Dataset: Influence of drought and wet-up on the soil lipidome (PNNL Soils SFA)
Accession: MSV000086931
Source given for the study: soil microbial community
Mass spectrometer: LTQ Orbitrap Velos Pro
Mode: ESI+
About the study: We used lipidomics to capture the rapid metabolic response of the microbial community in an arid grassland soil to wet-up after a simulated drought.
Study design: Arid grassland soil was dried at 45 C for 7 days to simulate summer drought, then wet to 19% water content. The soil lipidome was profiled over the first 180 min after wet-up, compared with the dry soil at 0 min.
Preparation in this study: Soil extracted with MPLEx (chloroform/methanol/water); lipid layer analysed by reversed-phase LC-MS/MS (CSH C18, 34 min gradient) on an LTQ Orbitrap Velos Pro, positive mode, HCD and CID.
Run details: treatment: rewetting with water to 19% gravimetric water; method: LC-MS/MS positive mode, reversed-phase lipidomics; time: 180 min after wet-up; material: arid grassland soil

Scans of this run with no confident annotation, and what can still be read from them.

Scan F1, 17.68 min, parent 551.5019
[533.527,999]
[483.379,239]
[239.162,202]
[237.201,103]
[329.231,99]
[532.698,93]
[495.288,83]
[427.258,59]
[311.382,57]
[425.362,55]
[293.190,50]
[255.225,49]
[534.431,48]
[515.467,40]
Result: The ion is C35H67O4+. This scan alone may not settle the call. Some main peaks are unassigned, so the spectrum may be mixed.

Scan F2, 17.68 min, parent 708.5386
[276.268,999] (C19H34N+)
[252.232,376] (C16H30NO+)
[510.466,355] (C35H60NO+)
[482.471,182] (C34H60N+)
[348.289,150] (C22H38NO2+)
[528.477,148] (C35H62NO2+)
[498.467,135] (C34H60NO+)
[259.242,132] (C19H31+)
[294.279,115] (C19H36NO+)
[512.482,59] (C35H62NO+)
[530.493,59] (C35H64NO2+)
[318.279,51] (C21H36NO+)
[147.117,45] (C11H15+)
[133.101,43] (C10H13+)
Result: A weak lead: HexCer 35:4;O2, C41H73NO8, [M+H]+. Confidence 0.64.

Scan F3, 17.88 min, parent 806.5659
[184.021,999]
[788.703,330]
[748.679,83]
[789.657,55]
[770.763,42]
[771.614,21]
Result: Best ion formula, uncertain: C46H81NO8P+. This scan alone may not settle the call.

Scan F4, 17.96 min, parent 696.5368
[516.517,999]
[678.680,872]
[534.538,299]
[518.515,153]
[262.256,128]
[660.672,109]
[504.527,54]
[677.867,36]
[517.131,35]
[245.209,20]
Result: Likely inorganic or metal-containing ion. Confidence 0.80.

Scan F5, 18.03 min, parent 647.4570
[339.267,999]
[535.333,775] (C34H48O3P+)
[591.396,690] (C38H56O3P+ (loss of C4H8))
[563.400,638]
[507.337,293]
[647.461,278] (C42H64O3P+ (precursor))
[479.270,262] (C30H40O3P+)
[381.383,245]
[373.228,241]
[383.399,234]
[283.205,202]
[401.223,198] (C24H34O3P+)
[619.463,130]
[385.228,114]
Result: Best ion formula, uncertain: C42H64O3P+. Likely class: Benzene and substituted derivatives. Confidence 0.59.
Ranked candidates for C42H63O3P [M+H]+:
  Irgafos 168, CC(C)(C)c1ccc(OP(Oc2ccc(C(C)(C)C)cc2C(C)(C)C)Oc2ccc(C(C)(C)C)cc2C(C)(C)C)c(C(C)(C)C)c1 24%
  tris(3,5-ditert-butylphenyl) phosphite, CC(C)(C)c1cc(OP(Oc2cc(C(C)(C)C)cc(C(C)(C)C)c2)Oc2cc(C(C)(C)C)cc(C(C)(C)C)c2)cc(C(C)(C)C)c1 4%
  something else 72%

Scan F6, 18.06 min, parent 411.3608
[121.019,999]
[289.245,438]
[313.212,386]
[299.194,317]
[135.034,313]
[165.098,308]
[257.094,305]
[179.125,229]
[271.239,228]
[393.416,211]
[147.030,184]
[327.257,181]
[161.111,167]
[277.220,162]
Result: The ion is C29H47O+. This scan alone may not settle the call. Some main peaks are unassigned, so the spectrum may be mixed.

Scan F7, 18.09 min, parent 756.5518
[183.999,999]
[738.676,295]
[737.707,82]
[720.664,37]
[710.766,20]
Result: Best ion formula, uncertain: C42H79NO8P+.

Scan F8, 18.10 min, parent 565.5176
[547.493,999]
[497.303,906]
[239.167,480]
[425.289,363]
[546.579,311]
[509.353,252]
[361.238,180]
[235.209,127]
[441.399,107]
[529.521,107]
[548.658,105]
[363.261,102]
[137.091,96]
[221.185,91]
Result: The ion is C36H69O4+. This scan alone may not settle the call. Some main peaks are unassigned, so the spectrum may be mixed.

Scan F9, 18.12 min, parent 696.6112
[262.252,999] (C18H32N+)
[678.601,959] (C42H80NO5+ (loss of H2O))
[351.325,872] (C23H43O2+)
[660.591,807] (C42H78NO4+ (loss of 2 H2O))
[282.278,716] (C18H36NO+)
[300.289,494] (C18H38NO2+)
[264.268,387] (C18H34N+)
[265.252,260] (C18H33O+)
[420.346,140]
[252.268,125] (C17H34N+)
[642.581,116] (C42H76NO3+ (loss of 3 H2O))
[333.314,115] (C23H41O+)
[280.262,107] (C18H34NO+)
[95.085,94] (C7H11+)
Result: A weak lead: Cer 42:2;O5, C42H81NO6, [M+H]+. Confidence 0.71.

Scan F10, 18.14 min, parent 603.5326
[375.255,999]
[603.533,761] (C39H71O4+ (precursor))
[95.085,307] (C7H11+)
[265.252,280] (C18H33O+)
[165.021,272]
[135.117,245] (C10H15+)
[121.101,231] (C9H13+)
[109.101,214] (C8H13+)
[97.101,179] (C7H13+)
[149.132,142] (C11H17+)
[111.116,126] (C8H15+)
[247.241,119] (C18H31+)
[123.116,103] (C9H15+)
[183.032,80]
Result: Best ion formula, uncertain: C39H71O4+. Confidence 0.52.

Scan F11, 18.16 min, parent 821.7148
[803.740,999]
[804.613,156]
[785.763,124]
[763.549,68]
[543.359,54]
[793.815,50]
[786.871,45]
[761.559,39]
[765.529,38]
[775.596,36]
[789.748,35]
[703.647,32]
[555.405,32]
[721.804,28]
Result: Best ion formula, uncertain: C58H93O2+. Another ion of the same compound would help confirm this. Some main peaks are unassigned, so the spectrum may be mixed.

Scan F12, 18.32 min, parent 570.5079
[262.252,999] (C18H32N+)
[280.263,999] (C18H34NO+)
[298.273,599] (C18H36NO2+)
[552.497,568] (C34H66NO4+ (loss of H2O))
[534.487,323] (C34H64NO3+ (loss of 2 H2O))
[263.236,186] (C18H31O+)
[245.226,157] (C18H29+)
[272.258,139] (C16H34NO2+)
[250.252,103] (C17H32N+)
[95.085,96] (C7H11+)
[133.101,90] (C10H13+)
[119.085,82] (C9H11+)
[316.284,82] (C18H38NO3+)
[121.101,77] (C9H13+)
Result: Likely formula C34H67NO5 ([M+H]+, ion C34H68NO5+). Confidence 0.97.

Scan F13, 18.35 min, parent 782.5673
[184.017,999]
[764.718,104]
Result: Best ion formula, uncertain: C44H81NO8P+.

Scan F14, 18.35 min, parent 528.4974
[510.487,999] (C32H64NO3+ (loss of H2O))
[283.262,919] (C18H35O2+)
[270.278,402] (C17H36NO+)
[252.268,305] (C17H34N+)
[258.242,159] (C15H32NO2+)
[492.476,116] (C32H62NO2+ (loss of 2 H2O))
[528.501,65] (C32H66NO4+ (precursor))
[95.085,38]
[240.268,37]
[288.289,28]
[109.101,28]
[284.294,24]
[266.283,22]
[97.101,20]
Result: A weak lead: Cer 32:0;O3, C32H65NO4, [M+H]+. Confidence 0.62.

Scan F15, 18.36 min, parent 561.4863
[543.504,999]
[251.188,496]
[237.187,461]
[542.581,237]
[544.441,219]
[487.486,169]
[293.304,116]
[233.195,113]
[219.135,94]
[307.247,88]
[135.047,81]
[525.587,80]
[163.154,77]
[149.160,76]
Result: The ion is C36H65O4+. This scan alone may not settle the call.
